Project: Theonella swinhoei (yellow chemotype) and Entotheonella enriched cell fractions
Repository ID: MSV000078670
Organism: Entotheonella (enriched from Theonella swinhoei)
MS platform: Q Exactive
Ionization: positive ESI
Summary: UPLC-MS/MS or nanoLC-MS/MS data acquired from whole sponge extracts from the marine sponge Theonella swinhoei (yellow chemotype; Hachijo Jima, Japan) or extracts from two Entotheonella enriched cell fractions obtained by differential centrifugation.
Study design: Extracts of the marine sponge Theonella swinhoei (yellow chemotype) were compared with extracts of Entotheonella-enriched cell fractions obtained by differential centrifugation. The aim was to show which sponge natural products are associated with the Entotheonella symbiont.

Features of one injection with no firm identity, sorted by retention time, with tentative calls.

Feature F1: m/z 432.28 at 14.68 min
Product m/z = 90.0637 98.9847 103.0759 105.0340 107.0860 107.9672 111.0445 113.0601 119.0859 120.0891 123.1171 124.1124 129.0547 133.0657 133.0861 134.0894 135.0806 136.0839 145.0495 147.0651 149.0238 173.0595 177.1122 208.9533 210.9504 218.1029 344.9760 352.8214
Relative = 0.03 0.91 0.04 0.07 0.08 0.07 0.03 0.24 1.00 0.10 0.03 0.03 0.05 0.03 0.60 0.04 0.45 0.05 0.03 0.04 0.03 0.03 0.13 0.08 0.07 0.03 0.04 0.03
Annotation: Small ions: 119.0859 C9H11+, 113.0601 C6H9O2+, 107.0860 C8H11+.

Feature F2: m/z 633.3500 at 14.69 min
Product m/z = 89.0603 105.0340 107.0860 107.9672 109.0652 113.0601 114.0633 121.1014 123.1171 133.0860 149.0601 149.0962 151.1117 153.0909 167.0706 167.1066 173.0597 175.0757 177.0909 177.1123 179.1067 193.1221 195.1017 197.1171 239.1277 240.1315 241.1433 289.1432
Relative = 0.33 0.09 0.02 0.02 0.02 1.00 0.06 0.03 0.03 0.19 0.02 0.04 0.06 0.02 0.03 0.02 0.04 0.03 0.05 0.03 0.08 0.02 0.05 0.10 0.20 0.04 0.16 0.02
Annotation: Small ions: 113.0601 C6H9O2+, 89.0603 C4H9O2+. Commonly read as 89.0603 (polyethylene glycol unit), though other structures fit.

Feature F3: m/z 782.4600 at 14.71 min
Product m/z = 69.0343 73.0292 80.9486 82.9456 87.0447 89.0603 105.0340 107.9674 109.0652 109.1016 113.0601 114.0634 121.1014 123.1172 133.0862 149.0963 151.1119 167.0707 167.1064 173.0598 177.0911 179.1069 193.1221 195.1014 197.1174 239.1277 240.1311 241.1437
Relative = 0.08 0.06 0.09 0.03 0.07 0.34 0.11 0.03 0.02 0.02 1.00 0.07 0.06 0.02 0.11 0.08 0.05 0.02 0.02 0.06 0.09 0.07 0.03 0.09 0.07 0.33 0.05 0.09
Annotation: Small ions: 121.1014 C9H13+, 113.0601 C6H9O2+, 89.0603 C4H9O2+, 87.0447 C4H7O2+, 73.0292 C3H5O2+, 69.0343 C4H5O+. Commonly read as 89.0603 (polyethylene glycol unit), though other structures fit.

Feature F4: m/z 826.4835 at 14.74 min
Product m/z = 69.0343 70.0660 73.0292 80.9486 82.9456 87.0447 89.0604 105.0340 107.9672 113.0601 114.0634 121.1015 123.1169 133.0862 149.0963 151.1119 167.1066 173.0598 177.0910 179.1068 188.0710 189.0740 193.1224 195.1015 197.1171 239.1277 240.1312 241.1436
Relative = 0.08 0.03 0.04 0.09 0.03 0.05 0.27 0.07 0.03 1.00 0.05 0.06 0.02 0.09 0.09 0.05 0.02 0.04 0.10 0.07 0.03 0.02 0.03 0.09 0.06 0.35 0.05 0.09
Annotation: Small ions: 121.1015 C9H13+, 113.0601 C6H9O2+, 89.0604 C4H9O2+, 87.0447 C4H7O2+, 69.0343 C4H5O+. Commonly read as 89.0604 (polyethylene glycol unit), though other structures fit.

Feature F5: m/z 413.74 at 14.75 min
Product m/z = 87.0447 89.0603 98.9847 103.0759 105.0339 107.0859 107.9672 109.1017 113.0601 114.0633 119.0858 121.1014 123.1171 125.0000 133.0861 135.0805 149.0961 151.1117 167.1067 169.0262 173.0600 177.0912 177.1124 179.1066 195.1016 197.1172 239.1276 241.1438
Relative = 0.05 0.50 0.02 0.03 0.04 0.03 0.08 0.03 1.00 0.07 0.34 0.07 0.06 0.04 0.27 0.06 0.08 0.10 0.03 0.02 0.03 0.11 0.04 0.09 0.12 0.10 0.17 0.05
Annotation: Small ions: 123.1171 C9H15+, 121.1014 C9H13+, 119.0858 C9H11+, 113.0601 C6H9O2+, 89.0603 C4H9O2+, 87.0447 C4H7O2+. Commonly read as 89.0603 (polyethylene glycol unit), though other structures fit.

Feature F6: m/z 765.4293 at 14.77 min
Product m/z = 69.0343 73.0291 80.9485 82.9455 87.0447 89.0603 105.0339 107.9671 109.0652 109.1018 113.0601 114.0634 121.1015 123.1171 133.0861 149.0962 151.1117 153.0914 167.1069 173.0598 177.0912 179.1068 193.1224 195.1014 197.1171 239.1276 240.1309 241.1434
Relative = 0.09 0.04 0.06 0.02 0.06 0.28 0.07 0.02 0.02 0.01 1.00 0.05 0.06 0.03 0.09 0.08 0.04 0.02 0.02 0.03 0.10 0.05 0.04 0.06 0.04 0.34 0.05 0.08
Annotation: Small ions: 121.1015 C9H13+, 113.0601 C6H9O2+, 89.0603 C4H9O2+, 87.0447 C4H7O2+, 69.0343 C4H5O+. Commonly read as 89.0603 (polyethylene glycol unit), though other structures fit.

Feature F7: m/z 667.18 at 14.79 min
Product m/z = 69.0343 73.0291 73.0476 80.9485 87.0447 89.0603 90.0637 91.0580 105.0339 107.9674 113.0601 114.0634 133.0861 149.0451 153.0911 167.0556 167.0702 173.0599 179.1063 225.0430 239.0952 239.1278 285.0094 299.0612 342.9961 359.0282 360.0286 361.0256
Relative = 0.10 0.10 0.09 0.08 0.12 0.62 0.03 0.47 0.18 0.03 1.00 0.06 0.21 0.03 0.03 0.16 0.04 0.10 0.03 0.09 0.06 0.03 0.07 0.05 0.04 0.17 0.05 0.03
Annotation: Small ions: 113.0601 C6H9O2+, 89.0603 C4H9O2+, 87.0447 C4H7O2+, 73.0291 C3H5O2+, 69.0343 C4H5O+. Commonly read as 89.0603 (polyethylene glycol unit), though other structures fit.

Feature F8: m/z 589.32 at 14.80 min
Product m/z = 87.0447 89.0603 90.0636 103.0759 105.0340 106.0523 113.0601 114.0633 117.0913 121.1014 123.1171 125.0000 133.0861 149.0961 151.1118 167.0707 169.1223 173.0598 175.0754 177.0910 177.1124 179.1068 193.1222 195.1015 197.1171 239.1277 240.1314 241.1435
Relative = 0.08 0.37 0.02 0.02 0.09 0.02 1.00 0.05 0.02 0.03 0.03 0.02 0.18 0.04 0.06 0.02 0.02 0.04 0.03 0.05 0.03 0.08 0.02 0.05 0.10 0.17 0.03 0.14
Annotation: Small ions: 113.0601 C6H9O2+, 89.0603 C4H9O2+, 87.0447 C4H7O2+. Commonly read as 89.0603 (polyethylene glycol unit), though other structures fit.

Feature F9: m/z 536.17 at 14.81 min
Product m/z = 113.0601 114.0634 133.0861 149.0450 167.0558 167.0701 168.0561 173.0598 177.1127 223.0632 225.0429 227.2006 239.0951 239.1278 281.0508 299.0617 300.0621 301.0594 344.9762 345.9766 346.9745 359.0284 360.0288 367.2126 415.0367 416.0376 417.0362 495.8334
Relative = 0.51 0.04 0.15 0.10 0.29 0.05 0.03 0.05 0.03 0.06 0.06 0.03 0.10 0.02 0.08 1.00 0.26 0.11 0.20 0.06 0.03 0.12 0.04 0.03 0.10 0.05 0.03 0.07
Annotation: Likely siloxane background ion.

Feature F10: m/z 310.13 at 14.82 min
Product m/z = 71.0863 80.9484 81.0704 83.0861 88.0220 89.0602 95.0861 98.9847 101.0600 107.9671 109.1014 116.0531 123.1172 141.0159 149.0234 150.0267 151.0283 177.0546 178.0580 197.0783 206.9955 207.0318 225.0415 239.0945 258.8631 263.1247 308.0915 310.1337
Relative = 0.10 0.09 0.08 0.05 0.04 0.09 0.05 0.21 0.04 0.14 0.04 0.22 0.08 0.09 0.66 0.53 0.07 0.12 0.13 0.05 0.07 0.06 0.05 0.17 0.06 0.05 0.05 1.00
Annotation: Small ions: 123.1172 C9H15+, 109.1014 C8H13+, 101.0600 C5H9O2+, 95.0861 C7H11+, 89.0602 C4H9O2+, 83.0861 C6H11+, 81.0704 C6H9+, 71.0863 C5H11+.

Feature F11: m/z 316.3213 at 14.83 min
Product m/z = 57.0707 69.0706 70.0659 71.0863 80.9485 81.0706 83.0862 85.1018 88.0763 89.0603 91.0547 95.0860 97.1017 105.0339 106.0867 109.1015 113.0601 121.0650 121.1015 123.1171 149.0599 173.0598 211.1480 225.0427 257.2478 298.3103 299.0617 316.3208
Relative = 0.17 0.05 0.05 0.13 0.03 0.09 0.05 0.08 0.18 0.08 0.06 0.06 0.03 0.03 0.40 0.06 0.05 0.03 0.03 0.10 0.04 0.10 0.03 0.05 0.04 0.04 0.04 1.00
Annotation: Small ions: 113.0601 C6H9O2+, 109.1015 C8H13+, 106.0867 C4H12NO2+, 97.1017 C7H13+, 95.0860 C7H11+, 91.0547 C7H7+, 89.0603 C4H9O2+, 88.0763 C4H10NO+, 85.1018 C6H13+, 83.0862 C6H11+, 81.0706 C6H9+, 71.0863 C5H11+, 70.0659 C4H8N+, 69.0706 C5H9+. Commonly read as 89.0603 (polyethylene glycol unit), though other structures fit.

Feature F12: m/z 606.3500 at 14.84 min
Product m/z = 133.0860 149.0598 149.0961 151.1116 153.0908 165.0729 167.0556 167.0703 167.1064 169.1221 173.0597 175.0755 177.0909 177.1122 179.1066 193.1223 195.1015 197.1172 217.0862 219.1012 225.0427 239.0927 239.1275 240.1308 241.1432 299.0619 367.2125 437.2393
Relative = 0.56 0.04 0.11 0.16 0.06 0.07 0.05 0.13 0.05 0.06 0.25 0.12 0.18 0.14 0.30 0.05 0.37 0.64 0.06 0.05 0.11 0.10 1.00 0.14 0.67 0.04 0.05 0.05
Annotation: No annotation.

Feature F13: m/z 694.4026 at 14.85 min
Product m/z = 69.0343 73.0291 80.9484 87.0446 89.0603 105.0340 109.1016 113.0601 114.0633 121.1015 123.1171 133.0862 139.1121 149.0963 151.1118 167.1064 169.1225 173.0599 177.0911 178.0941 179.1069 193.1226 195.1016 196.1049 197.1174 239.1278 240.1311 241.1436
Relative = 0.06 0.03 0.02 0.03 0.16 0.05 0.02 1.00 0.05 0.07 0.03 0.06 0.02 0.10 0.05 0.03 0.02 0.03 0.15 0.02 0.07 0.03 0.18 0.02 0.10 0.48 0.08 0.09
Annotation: Small ions: 121.1015 C9H13+, 113.0601 C6H9O2+, 89.0603 C4H9O2+, 69.0343 C4H5O+. Commonly read as 89.0603 (polyethylene glycol unit), though other structures fit.

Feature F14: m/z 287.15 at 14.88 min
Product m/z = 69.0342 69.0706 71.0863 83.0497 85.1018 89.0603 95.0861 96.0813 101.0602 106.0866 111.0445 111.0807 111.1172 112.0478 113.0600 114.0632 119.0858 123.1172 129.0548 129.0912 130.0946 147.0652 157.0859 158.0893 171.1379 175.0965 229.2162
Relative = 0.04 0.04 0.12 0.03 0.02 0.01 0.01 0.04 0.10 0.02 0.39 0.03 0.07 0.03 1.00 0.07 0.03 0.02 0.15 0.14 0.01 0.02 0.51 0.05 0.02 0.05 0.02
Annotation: Small ions: 129.0912 C7H13O2+, 129.0548 C6H9O3+, 113.0600 C6H9O2+, 111.1172 C8H15+, 111.0445 C6H7O2+, 101.0602 C5H9O2+, 71.0863 C5H11+.

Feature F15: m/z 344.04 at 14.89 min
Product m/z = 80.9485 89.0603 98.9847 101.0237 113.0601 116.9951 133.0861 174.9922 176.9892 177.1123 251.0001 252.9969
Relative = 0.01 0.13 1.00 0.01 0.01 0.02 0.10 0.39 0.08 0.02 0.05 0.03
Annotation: Small ions: 89.0603 C4H9O2+.

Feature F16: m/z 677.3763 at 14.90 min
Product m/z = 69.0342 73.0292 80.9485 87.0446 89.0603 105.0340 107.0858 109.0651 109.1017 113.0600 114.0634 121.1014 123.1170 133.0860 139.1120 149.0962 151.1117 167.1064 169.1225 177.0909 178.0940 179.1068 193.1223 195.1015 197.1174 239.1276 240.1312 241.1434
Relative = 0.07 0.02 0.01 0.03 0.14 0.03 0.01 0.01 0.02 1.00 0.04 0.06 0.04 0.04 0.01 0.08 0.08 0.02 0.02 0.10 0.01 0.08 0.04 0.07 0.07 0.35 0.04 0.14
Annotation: Small ions: 121.1014 C9H13+, 113.0600 C6H9O2+, 89.0603 C4H9O2+, 69.0342 C4H5O+.

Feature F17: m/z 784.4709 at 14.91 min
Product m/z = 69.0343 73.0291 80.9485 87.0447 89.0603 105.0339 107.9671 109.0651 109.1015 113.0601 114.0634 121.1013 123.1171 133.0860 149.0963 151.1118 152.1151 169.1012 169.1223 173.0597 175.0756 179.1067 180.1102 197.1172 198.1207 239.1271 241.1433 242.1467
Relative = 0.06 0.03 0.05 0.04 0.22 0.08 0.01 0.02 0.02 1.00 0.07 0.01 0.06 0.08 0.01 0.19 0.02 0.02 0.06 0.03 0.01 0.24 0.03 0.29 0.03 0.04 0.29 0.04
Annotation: Small ions: 123.1171 C9H15+, 113.0601 C6H9O2+, 89.0603 C4H9O2+, 69.0343 C4H5O+. Commonly read as 89.0603 (polyethylene glycol unit), though other structures fit.

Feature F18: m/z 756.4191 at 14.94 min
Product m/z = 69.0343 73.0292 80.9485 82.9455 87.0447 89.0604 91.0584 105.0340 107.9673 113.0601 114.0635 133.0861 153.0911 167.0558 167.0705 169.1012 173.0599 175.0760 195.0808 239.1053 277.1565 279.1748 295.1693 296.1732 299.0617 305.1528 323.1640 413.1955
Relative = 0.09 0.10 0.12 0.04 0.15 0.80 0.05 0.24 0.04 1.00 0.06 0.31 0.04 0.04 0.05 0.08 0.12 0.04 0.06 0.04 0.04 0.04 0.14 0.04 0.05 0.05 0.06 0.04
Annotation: Small ions: 113.0601 C6H9O2+, 89.0604 C4H9O2+, 87.0447 C4H7O2+, 73.0292 C3H5O2+, 69.0343 C4H5O+. Commonly read as 89.0604 (polyethylene glycol unit), though other structures fit.

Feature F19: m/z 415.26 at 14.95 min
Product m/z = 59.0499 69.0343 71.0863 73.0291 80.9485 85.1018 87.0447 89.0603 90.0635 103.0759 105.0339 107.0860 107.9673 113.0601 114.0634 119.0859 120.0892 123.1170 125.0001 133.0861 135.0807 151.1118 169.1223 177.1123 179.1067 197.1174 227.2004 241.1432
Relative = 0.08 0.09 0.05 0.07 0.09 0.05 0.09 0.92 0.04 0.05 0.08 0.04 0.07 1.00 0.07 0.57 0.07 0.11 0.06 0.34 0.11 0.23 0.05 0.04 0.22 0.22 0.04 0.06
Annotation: Small ions: 135.0807 C9H11O+, 123.1170 C9H15+, 119.0859 C9H11+, 113.0601 C6H9O2+, 103.0759 C5H11O2+, 89.0603 C4H9O2+, 87.0447 C4H7O2+, 73.0291 C3H5O2+, 71.0863 C5H11+, 69.0343 C4H5O+, 59.0499 C3H7O+. Commonly read as 89.0603 (polyethylene glycol unit), though other structures fit.
